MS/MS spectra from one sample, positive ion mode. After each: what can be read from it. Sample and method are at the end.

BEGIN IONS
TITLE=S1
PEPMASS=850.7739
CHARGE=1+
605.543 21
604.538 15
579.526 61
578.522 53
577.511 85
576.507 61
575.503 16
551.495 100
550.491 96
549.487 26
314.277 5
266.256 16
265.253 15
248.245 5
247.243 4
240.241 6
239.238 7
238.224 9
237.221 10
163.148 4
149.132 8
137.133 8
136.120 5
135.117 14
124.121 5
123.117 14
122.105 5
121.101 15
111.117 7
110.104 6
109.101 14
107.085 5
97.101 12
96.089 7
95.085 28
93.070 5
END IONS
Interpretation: Ion formula C53H102NO6+; adduct and structure open. The selected precursor is its M+2 isotope peak. Retention time: 27.6 min.

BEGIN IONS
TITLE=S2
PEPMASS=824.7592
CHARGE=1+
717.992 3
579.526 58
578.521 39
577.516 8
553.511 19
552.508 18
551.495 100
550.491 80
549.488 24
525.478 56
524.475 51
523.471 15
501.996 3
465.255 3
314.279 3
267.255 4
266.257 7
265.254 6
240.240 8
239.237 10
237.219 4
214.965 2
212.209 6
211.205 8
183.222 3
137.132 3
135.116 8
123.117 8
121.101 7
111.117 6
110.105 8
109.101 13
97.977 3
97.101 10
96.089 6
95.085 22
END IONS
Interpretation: Ion formula probably C51H100NO6+. The selected precursor is its M+2 isotope peak. Retention time: 27.6 min.

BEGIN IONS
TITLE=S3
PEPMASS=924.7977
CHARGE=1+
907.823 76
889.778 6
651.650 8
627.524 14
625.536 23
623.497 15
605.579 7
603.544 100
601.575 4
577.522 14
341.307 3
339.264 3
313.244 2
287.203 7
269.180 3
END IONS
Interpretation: Ion formula probably C59H106NO6+. Retention time: 27.7 min.
Assigned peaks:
- 627.524 = C40H69NO4+•
- 601.575 = C37H77O5+
- 577.522 = C40H67NO+•

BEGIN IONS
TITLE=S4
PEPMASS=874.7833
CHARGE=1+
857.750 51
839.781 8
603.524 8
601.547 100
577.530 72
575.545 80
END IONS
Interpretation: Ion formula C55H104NO6+; adduct and structure open. Retention time: 27.7 min.

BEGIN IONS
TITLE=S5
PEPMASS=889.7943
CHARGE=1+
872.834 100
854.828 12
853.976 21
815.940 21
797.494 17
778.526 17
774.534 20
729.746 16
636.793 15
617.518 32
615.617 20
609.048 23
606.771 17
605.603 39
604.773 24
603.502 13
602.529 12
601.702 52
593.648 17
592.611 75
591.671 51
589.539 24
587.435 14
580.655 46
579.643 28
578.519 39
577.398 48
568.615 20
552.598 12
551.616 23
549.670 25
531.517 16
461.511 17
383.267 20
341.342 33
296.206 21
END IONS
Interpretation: Ion formula probably C55H105N2O6+. This ion alone may not settle the call. Retention time: 27.7 min.

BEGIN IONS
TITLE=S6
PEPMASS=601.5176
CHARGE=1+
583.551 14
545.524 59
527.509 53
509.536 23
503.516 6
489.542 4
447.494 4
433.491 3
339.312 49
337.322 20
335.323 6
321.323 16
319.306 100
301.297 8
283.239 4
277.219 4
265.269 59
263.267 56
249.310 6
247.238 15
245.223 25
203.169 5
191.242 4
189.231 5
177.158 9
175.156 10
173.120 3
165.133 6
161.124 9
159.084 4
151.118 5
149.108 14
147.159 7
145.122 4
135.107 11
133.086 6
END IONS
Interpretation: Ion formula probably C39H69O4+. Much of the strong signal is not assigned to this ion. Retention time: 27.7 min.

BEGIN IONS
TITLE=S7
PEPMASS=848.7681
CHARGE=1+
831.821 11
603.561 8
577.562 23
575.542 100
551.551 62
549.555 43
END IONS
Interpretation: Ion formula C53H102NO6+; adduct and structure open. A better scan would help confirm this. Retention time: 27.7 min.

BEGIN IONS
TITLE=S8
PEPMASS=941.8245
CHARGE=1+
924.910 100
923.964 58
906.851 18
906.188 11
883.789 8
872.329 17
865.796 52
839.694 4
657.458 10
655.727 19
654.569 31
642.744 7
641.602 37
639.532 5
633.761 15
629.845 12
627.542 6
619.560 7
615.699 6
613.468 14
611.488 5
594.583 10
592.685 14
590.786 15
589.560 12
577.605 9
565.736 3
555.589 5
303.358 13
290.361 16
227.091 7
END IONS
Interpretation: Ion formula probably C59H109N2O6+. This ion alone may not settle the call. Retention time: 27.7 min.

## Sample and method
Acquired on: LTQ Velos ETD
Study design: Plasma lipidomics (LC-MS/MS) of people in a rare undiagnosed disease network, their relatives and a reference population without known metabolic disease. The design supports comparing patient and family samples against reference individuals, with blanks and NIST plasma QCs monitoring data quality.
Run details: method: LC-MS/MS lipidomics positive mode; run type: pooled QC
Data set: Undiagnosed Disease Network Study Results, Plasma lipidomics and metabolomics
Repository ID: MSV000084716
